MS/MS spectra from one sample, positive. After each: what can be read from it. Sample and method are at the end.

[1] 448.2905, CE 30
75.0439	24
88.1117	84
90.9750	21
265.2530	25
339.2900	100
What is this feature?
Small ions: 88.1117 C5H14N+, 75.0439 C3H7O2+. The spectrum may be mixed. Retention 4.2 min.

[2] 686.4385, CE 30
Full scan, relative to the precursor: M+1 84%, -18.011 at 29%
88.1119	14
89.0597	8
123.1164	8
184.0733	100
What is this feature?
Likely formula C36H64NO9P ([M+H]+, ion C36H65NO9P+). Estimated probability 0.72. Retention 4.2 min.
Peak assignments: m/z 88.1119 C5H14N+; m/z 123.1164 C9H15+; m/z 184.0733 C5H15NO4P+

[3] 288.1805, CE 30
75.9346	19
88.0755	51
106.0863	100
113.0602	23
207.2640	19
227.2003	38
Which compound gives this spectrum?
Ion formula probably C14H26NO5+. This scan alone may not settle the call. Estimated probability 0.88. The spectrum may be mixed. Retention 4.2 min.
Peak assignments: m/z 88.0755 C4H10NO+; m/z 106.0863 C4H12NO2+; m/z 113.0602 C6H9O2+

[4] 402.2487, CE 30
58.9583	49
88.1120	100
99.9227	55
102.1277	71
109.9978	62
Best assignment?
Ion formula probably C20H36NO7+. This scan alone may not settle the call. Estimated probability 0.83. The spectrum may be mixed. Retention 4.2 min.
Peak assignments: m/z 88.1120 C5H14N+; m/z 102.1277 C6H16N+

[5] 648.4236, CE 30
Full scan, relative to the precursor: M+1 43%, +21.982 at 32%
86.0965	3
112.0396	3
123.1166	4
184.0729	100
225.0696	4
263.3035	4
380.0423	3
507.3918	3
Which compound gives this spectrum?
A weak lead: PS 27:0, C33H64NO10P, [M+H-H2O]+. Estimated probability 0.67. Retention 4.2 min.
Peak assignments: m/z 184.0729 C5H15NO4P+

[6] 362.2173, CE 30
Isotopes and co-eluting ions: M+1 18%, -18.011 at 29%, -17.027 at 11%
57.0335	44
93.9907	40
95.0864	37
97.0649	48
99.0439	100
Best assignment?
Likely formula C17H28O7 ([M+NH4]+, ion C17H32NO7+). Estimated probability 0.72. Retention 4.2 min.
Peak assignments: m/z 57.0335 C3H5O+; m/z 97.0649 C6H9O+; m/z 99.0439 C5H7O2+
Possible structures for C17H28O7 [M+NH4]+ (probability): [6-oxo-6-(2-prop-2-enoyloxyethoxy)hexyl] 6-hydroxyhexanoate, C=CC(=O)OCCOC(=O)CCCCCOC(=O)CCCCCO (0.48); other (0.52)

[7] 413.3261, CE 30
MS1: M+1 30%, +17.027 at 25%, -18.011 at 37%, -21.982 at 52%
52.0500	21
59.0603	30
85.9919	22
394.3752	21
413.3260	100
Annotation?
Ion formula probably C24H45O5+. This scan alone may not settle the call. Retention 4.2 min.

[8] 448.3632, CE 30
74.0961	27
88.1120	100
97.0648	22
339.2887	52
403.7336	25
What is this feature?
Ion formula probably C24H50NO6+. Estimated probability 0.89. The spectrum may be mixed. Retention 4.2 min.
Peak assignments: m/z 97.0648 C6H9O+; m/z 339.2887 C21H39O3+

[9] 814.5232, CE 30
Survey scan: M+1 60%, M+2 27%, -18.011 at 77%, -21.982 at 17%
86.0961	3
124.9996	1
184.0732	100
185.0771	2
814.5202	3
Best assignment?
Ion formula probably C43H77NO11P+. Likely class: Glycerophospholipids. Estimated probability 0.68. Retention 4.2 min.
Peak assignments: m/z 184.0732 C5H15NO4P+; m/z 814.5202 precursor

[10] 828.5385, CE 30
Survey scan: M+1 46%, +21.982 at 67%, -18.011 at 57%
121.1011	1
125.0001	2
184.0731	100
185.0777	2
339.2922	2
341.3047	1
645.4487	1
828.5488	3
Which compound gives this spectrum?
[M+H]+ of C44H78NO11P; a weak lead is CCCCCC=CCC1C(=CC2OC2CCCC(=O)OC(COC(=O)CCCCCCCCCCCCCCC)COP(=O)([O-])OCC[N+](C)(C)C)C(=O)CC1O or something close to it. Likely class: Glycerophospholipids. Estimated probability 0.50. Retention 4.2 min.
Peak assignments: m/z 184.0731 C5H15NO4P+
Possible structures for C44H78NO11P [M+H]+ (probability): CCCCCC=CCC1C(=CC2OC2CCCC(=O)OC(COC(=O)CCCCCCCCCCCCCCC)COP(=O)([O-])OCC[N+](C)(C)C)C(=O)CC1O (0.41); CCCCCCC=CCCCCCCCC(=O)OCC(COP(=O)([O-])OCC[N+](C)(C)C)OC(=O)CCCC=CCC1C(=O)CC(O)C1C=CC(O)CCCCC (0.03); other (0.56)

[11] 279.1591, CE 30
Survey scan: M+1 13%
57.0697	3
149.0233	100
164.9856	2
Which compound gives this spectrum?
[M+H]+ of C16H22O4; a weak lead is Dibutyl phthalate, CCCCOC(=O)c1ccccc1C(=O)OCCCC or something close to it. Likely class: Benzene and substituted derivatives. Estimated probability 0.54. Retention 4.2 min.
Peak assignments: m/z 149.0233 C8H5O3+
Possible structures for C16H22O4 [M+H]+ (probability): Dibutyl phthalate, CCCCOC(=O)c1ccccc1C(=O)OCCCC (0.32); Diisobutyl phthalate, CC(C)COC(=O)c1ccccc1C(=O)OCC(C)C (0.08); Octyl hydrogen phthalate, CCCCCCCCOC(=O)c1ccccc1C(=O)O (0.06); other (0.54)

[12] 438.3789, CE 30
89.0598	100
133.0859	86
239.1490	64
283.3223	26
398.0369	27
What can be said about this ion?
Ion formula probably C23H52NO6+. This scan alone may not settle the call. Estimated probability 0.90. The spectrum may be mixed. Retention 4.2 min.
Peak assignments: m/z 239.1490 C10H23O6+

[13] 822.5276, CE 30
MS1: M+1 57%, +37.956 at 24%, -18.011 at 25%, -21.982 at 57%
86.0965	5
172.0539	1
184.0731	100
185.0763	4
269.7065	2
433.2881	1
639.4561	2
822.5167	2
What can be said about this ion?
Ion formula probably C45H77NO10P+. Retention 4.2 min.
Peak assignments: m/z 86.0965 C5H12N+; m/z 184.0731 C5H15NO4P+; m/z 822.5167 precursor

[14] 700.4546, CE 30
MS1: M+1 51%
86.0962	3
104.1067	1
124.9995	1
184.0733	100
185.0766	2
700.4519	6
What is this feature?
Likely the lipid PS 31:2 (C37H68NO10P, [M+H-H2O]+). This scan alone may not settle the call. Estimated probability 0.77. Retention 4.2 min.
Peak assignments: m/z 184.0733 C5H15NO4P+; m/z 700.4519 precursor

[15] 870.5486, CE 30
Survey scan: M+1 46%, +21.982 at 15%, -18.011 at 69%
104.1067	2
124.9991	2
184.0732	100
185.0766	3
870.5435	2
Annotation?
Ion formula probably C46H81NO12P+. Estimated probability 0.82. Retention 4.2 min.
Peak assignments: m/z 184.0732 C5H15NO4P+; m/z 870.5435 precursor
Possible structures for C46H81NO12P [M+H]+ (probability): CCCCCC(O)C=CC1C(=O)CC(O)C1CCCCCCC(=O)OCC(COP(=O)(O)OCC[N+](C)(C)C)OC(=O)CCCCCCCCc1oc(CCC)c(C)c1C (0.06); CCCCCC(O)C=CC1C(=O)CC(O)C1CCCCCCC(=O)OC(COC(=O)CCCCCCCCc1oc(CCC)c(C)c1C)COP(=O)(O)OCC[N+](C)(C)C (0.06); other (0.88)

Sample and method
MS platform: Thermo Orbitrap ID-X Tribrid
Run type: pooled QC
Method: positive mode lipidomics, C18
Run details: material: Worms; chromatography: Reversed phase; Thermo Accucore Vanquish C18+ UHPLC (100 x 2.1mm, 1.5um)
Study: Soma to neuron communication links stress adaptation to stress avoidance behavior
